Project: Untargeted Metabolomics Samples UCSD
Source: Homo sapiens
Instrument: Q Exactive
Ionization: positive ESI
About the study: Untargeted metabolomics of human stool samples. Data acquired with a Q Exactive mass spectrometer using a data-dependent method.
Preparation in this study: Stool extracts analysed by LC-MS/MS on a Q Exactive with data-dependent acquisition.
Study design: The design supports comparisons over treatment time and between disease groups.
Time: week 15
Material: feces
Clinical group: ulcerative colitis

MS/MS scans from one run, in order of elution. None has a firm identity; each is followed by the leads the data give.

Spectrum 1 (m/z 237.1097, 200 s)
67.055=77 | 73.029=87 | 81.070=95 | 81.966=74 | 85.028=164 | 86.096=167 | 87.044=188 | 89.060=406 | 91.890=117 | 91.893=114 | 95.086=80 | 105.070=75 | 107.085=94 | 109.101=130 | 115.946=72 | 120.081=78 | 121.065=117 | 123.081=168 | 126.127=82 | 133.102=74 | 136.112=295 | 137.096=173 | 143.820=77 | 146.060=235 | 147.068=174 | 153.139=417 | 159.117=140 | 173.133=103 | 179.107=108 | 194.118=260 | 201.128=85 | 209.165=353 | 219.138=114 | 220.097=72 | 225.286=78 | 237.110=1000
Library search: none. Formula: undetermined. Low-mass fragments fit 137.096 C9H13O+, 123.081 C8H11O+, 120.081 C8H10N+, 109.101 C8H13+, 107.085 C8H11+, 95.086 C7H11+, 89.060 C4H9O2+, 87.044 C4H7O2+, 86.096 C5H12N+, 85.028 C4H5O2+, 81.070 C6H9+, 73.029 C3H5O2+, 67.055 C5H7+. Possible markers: 120.081 (phenylalanine immonium), 89.060 (polyethylene glycol unit), 86.096 (leucine or isoleucine immonium).

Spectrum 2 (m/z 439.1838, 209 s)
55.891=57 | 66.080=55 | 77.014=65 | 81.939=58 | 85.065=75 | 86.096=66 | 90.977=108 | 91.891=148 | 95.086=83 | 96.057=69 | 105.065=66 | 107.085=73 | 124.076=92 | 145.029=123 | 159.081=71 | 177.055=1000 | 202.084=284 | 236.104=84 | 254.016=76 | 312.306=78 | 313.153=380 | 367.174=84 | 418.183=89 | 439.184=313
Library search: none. Formula: undetermined. Low-mass fragments fit 124.076 C7H10NO+, 107.085 C8H11+, 95.086 C7H11+, 86.096 C5H12N+, 85.065 C5H9O+.

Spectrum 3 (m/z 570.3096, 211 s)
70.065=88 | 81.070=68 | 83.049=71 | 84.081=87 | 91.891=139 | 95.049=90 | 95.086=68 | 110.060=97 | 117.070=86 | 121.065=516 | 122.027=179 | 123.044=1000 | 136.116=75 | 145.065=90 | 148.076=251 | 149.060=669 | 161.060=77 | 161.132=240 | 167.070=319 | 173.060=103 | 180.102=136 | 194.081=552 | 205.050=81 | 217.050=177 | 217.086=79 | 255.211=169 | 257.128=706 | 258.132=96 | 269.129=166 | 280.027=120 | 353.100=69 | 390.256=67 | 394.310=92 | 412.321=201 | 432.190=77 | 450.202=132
Ion C29H48NO8S+, likely [M+H]+ of C29H47NO8S; structure open. This scan alone may not settle the call.
Peaks: 412.321 C27H42NO2+ | 394.310 C27H40NO+ | 255.211 C19H27+ | 217.086 C13H13O3+ | 217.050 C12H9O4+ | 205.050 C11H9O4+ | 194.081 C10H12NO3+ | 180.102 C10H14NO2+ | 173.060 C11H9O2+ | 167.070 C9H11O3+ | 161.132 C12H17+ | 161.060 C10H9O2+ | 149.060 C9H9O2+ | 148.076 C9H10NO+ | 145.065 C10H9O+ | 123.044 C7H7O2+ | 122.027 C3H8NO2S+ | 121.065 C8H9O+ | 117.070 C9H9+ | 110.060 C6H8NO+ | 95.086 C7H11+ | 95.049 C6H7O+ | 84.081 C5H10N+ | 83.049 C5H7O+ | 81.070 C6H9+ | 70.065 C4H8N+

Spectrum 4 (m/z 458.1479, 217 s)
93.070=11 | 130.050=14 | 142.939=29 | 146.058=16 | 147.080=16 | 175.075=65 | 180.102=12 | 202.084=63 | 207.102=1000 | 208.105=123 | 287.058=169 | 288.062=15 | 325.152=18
Ion C20H28NO9S+, likely [M+NH4]+ of C20H24O9S; structure open.
Peaks: 287.058 C12H15O6S+ | 207.102 C12H15O3+ | 175.075 C11H11O2+

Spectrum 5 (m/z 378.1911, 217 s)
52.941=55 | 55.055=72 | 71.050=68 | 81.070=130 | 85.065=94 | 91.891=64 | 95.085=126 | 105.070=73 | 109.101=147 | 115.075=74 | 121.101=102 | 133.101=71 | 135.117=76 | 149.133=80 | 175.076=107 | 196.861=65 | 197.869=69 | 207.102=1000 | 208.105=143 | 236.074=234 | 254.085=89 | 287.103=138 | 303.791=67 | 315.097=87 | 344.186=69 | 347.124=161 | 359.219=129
Ion formula probably C20H28NO6+.
Peaks: 207.102 C12H15O3+ | 175.076 C11H11O2+ | 149.133 C11H17+ | 135.117 C10H15+ | 133.101 C10H13+ | 121.101 C9H13+ | 115.075 C6H11O2+ | 109.101 C8H13+ | 105.070 C8H9+ | 95.085 C7H11+ | 85.065 C5H9O+ | 81.070 C6H9+ | 71.050 C4H7O+ | 55.055 C4H7+

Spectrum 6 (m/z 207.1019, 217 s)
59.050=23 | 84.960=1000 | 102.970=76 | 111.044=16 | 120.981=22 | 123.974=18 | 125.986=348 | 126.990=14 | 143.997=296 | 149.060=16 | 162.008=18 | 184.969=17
Reads as calcium adduct ion (CaC6H19N2O3+).

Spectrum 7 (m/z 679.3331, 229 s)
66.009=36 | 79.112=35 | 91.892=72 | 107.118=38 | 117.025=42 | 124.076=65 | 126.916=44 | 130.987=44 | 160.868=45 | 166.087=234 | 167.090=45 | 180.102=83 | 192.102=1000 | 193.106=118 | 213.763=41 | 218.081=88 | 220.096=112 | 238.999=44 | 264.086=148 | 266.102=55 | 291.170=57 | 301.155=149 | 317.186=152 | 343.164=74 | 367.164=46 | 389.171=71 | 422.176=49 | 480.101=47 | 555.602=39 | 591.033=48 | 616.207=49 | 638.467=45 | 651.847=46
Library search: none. Formula: undetermined. Low-mass fragments fit 166.087 C9H12NO2+, 124.076 C7H10NO+.

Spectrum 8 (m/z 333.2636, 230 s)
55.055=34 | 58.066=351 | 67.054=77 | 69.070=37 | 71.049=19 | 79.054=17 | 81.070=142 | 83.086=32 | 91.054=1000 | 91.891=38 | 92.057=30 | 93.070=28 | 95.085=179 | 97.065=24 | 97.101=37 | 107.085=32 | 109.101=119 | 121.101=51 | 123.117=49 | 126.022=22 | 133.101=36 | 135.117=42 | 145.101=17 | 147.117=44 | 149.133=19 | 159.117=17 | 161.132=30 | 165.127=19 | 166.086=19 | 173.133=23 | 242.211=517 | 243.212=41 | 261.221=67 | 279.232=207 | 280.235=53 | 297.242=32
Ion formula probably C18H37O5+.
Peaks: 279.232 C18H31O2+ loss of 3 H2O | 261.221 C18H29O+ loss of H8O4 | 147.117 C11H15+ | 135.117 C10H15+ | 123.117 C9H15+ | 121.101 C9H13+ | 109.101 C8H13+ | 95.085 C7H11+ | 91.054 C7H7+ | 81.070 C6H9+ | 67.054 C5H7+
